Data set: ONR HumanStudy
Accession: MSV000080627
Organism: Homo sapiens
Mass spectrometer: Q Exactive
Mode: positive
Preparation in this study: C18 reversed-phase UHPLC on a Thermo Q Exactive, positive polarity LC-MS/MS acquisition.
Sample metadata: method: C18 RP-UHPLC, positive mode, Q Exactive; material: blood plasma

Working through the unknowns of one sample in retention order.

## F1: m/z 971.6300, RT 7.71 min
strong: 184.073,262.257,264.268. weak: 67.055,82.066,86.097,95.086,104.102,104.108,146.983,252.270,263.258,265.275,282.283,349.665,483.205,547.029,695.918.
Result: Fragments with one fitting formula: 95.086 C7H11+, 86.097 C5H12N+.

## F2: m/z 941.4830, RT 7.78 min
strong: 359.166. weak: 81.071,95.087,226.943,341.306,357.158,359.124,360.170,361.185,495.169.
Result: Fragments with one fitting formula: 95.087 C7H11+, 81.071 C6H9+.

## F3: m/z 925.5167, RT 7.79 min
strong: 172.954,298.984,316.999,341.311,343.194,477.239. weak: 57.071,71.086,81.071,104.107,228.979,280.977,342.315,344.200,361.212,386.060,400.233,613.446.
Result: Fragments with one fitting formula: 104.107 C5H14NO+, 81.071 C6H9+, 71.086 C5H11+, 57.071 C4H9+.
